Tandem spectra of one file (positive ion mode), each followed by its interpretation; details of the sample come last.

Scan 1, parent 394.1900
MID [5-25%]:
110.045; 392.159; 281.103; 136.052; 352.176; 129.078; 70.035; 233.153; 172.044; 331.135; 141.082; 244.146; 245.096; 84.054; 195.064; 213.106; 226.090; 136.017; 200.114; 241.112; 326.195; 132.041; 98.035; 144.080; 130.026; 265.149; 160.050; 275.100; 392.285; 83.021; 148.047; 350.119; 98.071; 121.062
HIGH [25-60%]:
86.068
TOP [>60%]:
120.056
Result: Low-mass fragments fit 144.080 C10H10N+, 98.071 C4H8N3+, 98.035 C3H4N3O+. Observed at 2.5 min.

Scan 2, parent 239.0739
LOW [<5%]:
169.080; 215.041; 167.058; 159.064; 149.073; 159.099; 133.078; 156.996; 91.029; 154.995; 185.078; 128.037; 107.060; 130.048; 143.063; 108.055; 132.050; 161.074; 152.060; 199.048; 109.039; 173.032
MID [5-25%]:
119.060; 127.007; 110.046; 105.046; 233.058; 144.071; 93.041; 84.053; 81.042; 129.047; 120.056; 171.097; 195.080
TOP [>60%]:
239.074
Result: Low-mass fragments fit 109.039 C5H5N2O+. Observed at 2.8 min.

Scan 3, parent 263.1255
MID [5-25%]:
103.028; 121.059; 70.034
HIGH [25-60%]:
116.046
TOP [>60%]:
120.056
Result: Unassigned. Observed at 2.4 min.

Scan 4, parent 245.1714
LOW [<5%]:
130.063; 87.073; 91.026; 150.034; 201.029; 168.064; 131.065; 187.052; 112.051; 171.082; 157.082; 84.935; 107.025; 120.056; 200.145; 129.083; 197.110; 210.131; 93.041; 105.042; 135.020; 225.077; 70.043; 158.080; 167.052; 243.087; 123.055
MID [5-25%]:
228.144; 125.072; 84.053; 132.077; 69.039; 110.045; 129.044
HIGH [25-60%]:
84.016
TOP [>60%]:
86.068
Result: Precursor loses NH3 to 228.144. Observed at 2.4 min.

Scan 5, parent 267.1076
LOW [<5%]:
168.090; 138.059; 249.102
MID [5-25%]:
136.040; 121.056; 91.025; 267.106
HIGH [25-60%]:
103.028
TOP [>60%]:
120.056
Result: Best ion formula, uncertain: C11H15N4O4+. Confidence 0.62. Observed at 2.0 min.
Assigned peaks: m/z 120.056 C6H6N3+ loss of C5H9NO4; m/z 136.040 C7H6NO2+ loss of C4H9N3O2; m/z 267.106 C11H15N4O4+ precursor

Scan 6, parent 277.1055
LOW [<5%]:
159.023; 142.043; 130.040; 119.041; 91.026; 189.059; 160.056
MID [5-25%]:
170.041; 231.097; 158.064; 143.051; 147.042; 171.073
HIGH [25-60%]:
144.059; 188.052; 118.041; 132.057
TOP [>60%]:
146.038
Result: Likely calcium adduct ion: CaC13H21N2S+. Confidence 0.50. Observed at 2.1 min.

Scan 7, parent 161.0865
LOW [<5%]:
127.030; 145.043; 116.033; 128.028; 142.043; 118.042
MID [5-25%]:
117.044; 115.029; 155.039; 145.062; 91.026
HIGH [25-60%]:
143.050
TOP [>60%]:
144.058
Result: Likely calcium adduct ion: CaC6H17O2+. Confidence 0.61. Observed at 1.4 min.

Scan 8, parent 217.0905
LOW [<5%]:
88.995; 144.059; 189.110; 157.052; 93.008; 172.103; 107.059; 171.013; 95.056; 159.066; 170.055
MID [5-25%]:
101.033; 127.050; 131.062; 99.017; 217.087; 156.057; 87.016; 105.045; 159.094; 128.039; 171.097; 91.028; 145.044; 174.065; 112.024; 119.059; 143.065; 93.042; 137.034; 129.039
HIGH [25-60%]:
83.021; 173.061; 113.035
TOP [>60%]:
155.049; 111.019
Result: No confident match or formula. Observed at 2.8 min.

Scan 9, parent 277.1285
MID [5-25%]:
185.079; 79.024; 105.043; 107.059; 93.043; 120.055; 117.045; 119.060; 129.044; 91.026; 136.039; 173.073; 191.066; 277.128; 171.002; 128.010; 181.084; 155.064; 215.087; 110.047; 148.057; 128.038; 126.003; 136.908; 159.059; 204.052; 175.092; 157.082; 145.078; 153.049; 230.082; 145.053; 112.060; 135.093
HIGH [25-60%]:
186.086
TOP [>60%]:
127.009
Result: Low-mass fragments fit 129.044 C8H5N2+, 120.055 C6H6N3+, 119.060 C7H7N2+, 117.045 C7H5N2+. Observed at 2.9 min.

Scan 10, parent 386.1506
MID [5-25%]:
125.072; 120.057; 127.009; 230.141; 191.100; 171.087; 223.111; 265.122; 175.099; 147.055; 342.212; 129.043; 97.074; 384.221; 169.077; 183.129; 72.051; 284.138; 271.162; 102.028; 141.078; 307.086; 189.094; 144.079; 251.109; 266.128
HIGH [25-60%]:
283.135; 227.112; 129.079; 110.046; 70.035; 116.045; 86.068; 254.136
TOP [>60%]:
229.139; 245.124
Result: Low-mass fragments fit 171.087 C6H11N4O2+. Observed at 2.7 min.

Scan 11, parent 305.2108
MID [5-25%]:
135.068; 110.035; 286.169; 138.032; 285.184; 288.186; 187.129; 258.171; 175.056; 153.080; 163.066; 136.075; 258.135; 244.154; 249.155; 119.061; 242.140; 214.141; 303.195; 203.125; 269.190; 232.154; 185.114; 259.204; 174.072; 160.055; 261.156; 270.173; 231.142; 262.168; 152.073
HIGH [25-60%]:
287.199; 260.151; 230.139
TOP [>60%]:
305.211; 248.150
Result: Best ion formula, uncertain: C19H29O3+. This spectrum alone may not be enough to confirm it. Some main peaks are unassigned, so the spectrum may be mixed. Observed at 2.9 min.

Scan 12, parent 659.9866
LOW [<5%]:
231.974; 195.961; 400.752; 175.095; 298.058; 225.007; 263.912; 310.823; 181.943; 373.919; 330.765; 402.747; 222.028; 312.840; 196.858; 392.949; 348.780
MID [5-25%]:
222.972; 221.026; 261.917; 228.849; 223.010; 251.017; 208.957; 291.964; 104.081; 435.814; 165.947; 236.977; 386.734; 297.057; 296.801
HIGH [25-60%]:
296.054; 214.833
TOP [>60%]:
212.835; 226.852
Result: Reads as inorganic or metal-containing ion. Confidence 0.80. Observed at 0.3 min.

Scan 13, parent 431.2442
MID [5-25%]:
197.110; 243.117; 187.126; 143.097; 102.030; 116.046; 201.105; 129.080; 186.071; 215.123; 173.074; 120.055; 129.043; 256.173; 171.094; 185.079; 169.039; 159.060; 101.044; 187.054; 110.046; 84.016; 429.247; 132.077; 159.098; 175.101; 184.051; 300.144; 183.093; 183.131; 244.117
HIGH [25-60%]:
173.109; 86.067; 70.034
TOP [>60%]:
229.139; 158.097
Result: Low-mass fragments fit 158.097 C11H12N+, 120.055 C6H6N3+. Observed at 2.7 min.

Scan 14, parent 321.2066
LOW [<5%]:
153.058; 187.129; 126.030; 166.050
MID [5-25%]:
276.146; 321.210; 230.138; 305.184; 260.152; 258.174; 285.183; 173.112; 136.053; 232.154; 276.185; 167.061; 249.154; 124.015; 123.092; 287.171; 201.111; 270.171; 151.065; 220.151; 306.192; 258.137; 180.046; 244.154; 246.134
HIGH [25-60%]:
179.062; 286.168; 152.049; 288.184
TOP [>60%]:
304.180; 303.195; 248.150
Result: Precursor loses NH3 to 304.180, H2O to 303.195, H2O + NH3 to 286.168. Low-mass fragments fit 123.092 C7H11N2+. Observed at 3.0 min.

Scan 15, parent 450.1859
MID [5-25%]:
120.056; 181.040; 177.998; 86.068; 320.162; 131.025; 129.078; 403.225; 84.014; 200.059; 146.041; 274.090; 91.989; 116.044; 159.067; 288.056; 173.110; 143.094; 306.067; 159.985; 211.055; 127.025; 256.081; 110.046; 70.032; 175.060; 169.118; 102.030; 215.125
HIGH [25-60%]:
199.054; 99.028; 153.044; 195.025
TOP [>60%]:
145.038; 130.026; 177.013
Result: Low-mass fragments fit 120.056 C6H6N3+. Observed at 2.8 min.

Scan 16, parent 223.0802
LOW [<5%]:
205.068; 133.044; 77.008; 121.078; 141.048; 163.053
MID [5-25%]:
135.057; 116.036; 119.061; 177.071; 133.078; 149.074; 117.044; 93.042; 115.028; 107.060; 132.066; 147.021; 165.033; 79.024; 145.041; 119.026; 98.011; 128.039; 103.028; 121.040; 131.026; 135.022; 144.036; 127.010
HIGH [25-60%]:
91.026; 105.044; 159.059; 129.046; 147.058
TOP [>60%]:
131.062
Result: Unknown. Observed at 2.5 min.

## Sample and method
Organism or sample type: Bondarzewia occidentalis
MS platform: impact HD
Setting: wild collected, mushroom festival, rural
Material: mushroom fruiting body tissue
Extract: methanol
Title: Mount Pisgah Mushrooms 2019 Samples
